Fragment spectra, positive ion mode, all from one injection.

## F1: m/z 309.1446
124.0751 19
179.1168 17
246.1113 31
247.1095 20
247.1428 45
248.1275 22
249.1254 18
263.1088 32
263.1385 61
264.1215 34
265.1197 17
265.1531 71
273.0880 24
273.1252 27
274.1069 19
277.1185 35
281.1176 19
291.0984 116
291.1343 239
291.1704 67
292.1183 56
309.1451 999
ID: Neutral losses: NH3 to 292.1183, H2O to 291.1343, CO2 to 265.1531, CH2O2 to 263.1385. Fragments with one fitting formula: 124.0751 C7H10NO+. Observed at 2.8 min.

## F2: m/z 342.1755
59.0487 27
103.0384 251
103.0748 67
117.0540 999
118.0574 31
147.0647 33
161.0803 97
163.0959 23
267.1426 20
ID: Tentatively COC(=O)COCCOCCOCCOCCOCC(=O)O (C13H24O9, [M+NH4]+). Likely class: Carboxylic acids and derivatives. Observed at 3.4 min.
Fragment ions: 103.0384 = C4H7O3+; 103.0748 = C5H11O2+; 117.0540 = C5H9O3+; 161.0803 = C7H13O4+
Structure candidates for C13H24O9 [M+NH4]+, most likely first: 0.59 COC(=O)COCCOCCOCCOCCOCC(=O)O; 0.41 something else

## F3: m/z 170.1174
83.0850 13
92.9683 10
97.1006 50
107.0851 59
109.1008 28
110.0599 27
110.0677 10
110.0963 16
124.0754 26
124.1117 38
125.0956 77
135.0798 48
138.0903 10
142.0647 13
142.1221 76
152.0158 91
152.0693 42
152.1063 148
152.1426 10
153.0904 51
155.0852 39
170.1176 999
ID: Ion C9H16NO2+, likely [M+H]+ of C9H15NO2; structure open. This scan alone may not settle the call. Observed at 3.5 min.
Fragment ions: 83.0850 = C6H11+; 97.1006 = C7H13+; 107.0851 = C8H11+; 109.1008 = C8H13+; 110.0599 = C6H8NO+; 110.0963 = C7H12N+; 124.0754 = C7H10NO+; 124.1117 = C8H14N+; 125.0956 = C8H13O+; 135.0798 = C9H11O+; 138.0903 = C8H12NO+; 142.1221 = C8H16NO+; 152.1063 = C9H14NO+; 153.0904 = C9H13O2+; 170.1176 = C9H16NO2+ (precursor)

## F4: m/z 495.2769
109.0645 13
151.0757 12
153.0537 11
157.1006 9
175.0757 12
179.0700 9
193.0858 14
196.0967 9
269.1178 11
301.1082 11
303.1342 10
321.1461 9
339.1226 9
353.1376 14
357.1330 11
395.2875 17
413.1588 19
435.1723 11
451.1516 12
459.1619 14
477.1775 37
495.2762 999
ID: Fragments with one fitting formula: 157.1006 C12H13+, 153.0537 C8H9O3+, 109.0645 C7H9O+. Observed at 4.2 min.

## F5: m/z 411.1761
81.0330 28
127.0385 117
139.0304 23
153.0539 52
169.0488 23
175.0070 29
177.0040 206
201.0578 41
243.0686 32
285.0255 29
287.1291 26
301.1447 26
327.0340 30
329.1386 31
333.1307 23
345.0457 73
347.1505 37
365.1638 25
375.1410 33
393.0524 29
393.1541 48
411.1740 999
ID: Fragments with one fitting formula: 169.0488 C8H9O4+, 153.0539 C8H9O3+, 127.0385 C6H7O3+, 81.0330 C5H5O+. Observed at 4.6 min.

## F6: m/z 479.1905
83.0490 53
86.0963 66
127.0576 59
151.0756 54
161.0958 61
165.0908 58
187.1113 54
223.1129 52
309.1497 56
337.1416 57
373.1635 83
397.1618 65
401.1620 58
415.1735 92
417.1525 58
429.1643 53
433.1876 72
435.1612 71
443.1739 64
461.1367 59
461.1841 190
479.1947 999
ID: Neutral losses: CH2O2 + H2O to 415.1735. Fragments with one fitting formula: 165.0908 C10H13O2+, 86.0963 C5H12N+, 83.0490 C5H7O+. Commonly read as 86.0963 (leucine or isoleucine immonium), though other structures fit. Observed at 4.8 min.

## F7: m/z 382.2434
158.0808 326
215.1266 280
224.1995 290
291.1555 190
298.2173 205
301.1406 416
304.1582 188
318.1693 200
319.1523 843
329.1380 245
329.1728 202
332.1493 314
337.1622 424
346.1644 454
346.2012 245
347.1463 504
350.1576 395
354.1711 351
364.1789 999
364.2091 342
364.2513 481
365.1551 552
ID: Fragments with one fitting formula: 158.0808 C7H12NO3+. Observed at 5.5 min.

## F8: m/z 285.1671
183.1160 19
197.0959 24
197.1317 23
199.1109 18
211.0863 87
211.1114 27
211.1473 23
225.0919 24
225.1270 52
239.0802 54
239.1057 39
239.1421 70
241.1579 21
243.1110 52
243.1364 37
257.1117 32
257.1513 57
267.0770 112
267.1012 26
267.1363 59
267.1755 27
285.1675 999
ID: No annotation. Observed at 5.5 min.

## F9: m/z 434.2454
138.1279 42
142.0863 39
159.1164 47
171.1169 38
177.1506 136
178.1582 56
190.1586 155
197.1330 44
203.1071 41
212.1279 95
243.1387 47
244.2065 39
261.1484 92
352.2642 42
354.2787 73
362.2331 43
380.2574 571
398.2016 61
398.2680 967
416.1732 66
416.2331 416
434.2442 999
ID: Neutral losses: H2O to 416.2331, HCl to 398.2680. Candidate ion formulas, none certain: C25H37ClNO3+, score 0.09. Observed at 6.4 min.

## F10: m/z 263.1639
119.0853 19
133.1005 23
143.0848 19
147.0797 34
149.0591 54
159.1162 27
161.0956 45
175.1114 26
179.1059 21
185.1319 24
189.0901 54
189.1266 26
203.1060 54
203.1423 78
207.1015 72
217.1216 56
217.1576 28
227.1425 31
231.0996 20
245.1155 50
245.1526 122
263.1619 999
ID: Ion C16H23O3+, likely [M+H]+ of C16H22O3; structure open. Observed at 7.0 min.
Fragment ions: 119.0853 = C9H11+; 133.1005 = C10H13+; 143.0848 = C11H11+; 147.0797 = C10H11O+; 149.0591 = C9H9O2+; 159.1162 = C12H15+; 161.0956 = C11H13O+; 175.1114 = C12H15O+; 179.1059 = C11H15O2+; 185.1319 = C14H17+; 189.0901 = C12H13O2+; 189.1266 = C13H17O+; 203.1060 = C13H15O2+; 203.1423 = C14H19O+; 207.1015 = C12H15O3+; 217.1216 = C14H17O2+; 217.1576 = C15H21O+; 227.1425 = C16H19O+; 245.1526 = C16H21O2+; 263.1619 = C16H23O3+ (precursor)

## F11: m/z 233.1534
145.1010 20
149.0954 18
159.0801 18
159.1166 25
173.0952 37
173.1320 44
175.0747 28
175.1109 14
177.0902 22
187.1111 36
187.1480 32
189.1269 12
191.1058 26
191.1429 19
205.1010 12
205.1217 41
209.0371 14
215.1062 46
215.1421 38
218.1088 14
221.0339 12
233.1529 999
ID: Composition C15H21O2+; not identified further. Observed at 7.2 min.
Fragment ions: 145.1010 = C11H13+; 149.0954 = C10H13O+; 159.0801 = C11H11O+; 159.1166 = C12H15+; 173.0952 = C12H13O+; 173.1320 = C13H17+; 175.0747 = C11H11O2+; 175.1109 = C12H15O+; 177.0902 = C11H13O2+; 187.1111 = C13H15O+; 187.1480 = C14H19+; 189.1269 = C13H17O+; 191.1058 = C12H15O2+; 191.1429 = C13H19O+; 205.1217 = C13H17O2+; 215.1421 = C15H19O+; 233.1529 = C15H21O2+ (precursor)

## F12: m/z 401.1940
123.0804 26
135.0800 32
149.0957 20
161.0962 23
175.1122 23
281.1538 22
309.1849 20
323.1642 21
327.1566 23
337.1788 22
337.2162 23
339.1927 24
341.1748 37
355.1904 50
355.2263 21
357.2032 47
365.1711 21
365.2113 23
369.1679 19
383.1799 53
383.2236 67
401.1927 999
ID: Tentative composition C21H30NaO6+. This ion alone may not settle the call. Observed at 7.5 min.

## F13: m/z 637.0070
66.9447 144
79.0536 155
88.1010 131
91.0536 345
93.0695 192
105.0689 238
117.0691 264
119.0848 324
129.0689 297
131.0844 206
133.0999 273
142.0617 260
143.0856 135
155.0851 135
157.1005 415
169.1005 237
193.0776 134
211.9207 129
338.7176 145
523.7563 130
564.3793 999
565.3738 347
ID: Fragments with one fitting formula: 169.1005 C13H13+, 157.1005 C12H13+, 155.0851 C12H11+, 129.0689 C10H9+, 119.0848 C9H11+, 117.0691 C9H9+, 105.0689 C8H9+, 93.0695 C7H9+, 91.0536 C7H7+, 79.0536 C6H7+. Commonly read as 91.0536 (benzyl or tropylium), though other structures fit. Observed at 8.3 min.

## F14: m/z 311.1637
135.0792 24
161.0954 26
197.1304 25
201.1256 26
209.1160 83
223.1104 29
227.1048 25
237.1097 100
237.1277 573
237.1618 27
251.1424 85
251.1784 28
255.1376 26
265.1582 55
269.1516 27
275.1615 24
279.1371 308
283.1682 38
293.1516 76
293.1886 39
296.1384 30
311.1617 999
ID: Composition C20H23O3+; not identified further. Observed at 8.5 min.

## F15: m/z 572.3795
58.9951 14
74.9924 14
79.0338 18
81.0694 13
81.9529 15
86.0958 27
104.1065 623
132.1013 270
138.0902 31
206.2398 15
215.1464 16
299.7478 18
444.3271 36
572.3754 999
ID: Fragments with one fitting formula: 132.1013 C6H14NO2+, 104.1065 C5H14NO+. Commonly read as 104.1065 (choline), though other structures fit. Observed at 9.1 min.

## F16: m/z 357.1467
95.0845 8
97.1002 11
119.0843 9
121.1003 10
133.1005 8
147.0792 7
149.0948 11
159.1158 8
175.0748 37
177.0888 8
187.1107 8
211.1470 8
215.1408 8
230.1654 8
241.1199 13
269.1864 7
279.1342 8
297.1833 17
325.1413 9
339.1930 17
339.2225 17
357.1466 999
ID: Fragments with one fitting formula: 159.1158 C12H15+, 133.1005 C10H13+, 121.1003 C9H13+, 97.1002 C7H13+. Observed at 9.6 min.

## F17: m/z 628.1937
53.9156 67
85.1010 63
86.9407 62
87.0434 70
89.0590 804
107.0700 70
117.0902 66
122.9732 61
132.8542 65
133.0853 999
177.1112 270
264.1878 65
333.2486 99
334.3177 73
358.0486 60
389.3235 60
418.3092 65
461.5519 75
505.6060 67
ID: Fragments with one fitting formula: 133.0853 C6H13O3+, 117.0902 C6H13O2+, 107.0700 C4H11O3+, 89.0590 C4H9O2+, 87.0434 C4H7O2+, 85.1010 C6H13+. Commonly read as 133.0853 (polyethylene glycol unit), 89.0590 (polyethylene glycol unit), though other structures fit. Observed at 11.0 min.

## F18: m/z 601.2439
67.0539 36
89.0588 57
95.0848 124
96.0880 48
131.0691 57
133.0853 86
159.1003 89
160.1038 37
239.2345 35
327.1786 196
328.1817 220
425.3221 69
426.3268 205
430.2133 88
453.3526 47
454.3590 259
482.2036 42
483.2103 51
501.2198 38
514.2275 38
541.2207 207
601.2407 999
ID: Neutral losses: C2H4O2 to 541.2207. Fragments with one fitting formula: 133.0853 C6H13O3+, 95.0848 C7H11+, 67.0539 C5H7+. Commonly read as 133.0853 (polyethylene glycol unit), though other structures fit. Observed at 11.2 min.

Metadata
Source given for the study: environmental samples
Acquired on: LTQ Orbitrap Elite
Preparation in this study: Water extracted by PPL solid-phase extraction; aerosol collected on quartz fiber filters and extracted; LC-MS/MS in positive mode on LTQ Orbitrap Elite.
Sample metadata: extract: PPL solid-phase extraction; method: LC-MS/MS positive mode, LTQ Orbitrap Elite; latitude and longitude as deposited: 32.58 N, 117.13 W; material: seawater or river water; setting: surf zone; site: Imperial Beach
Dataset: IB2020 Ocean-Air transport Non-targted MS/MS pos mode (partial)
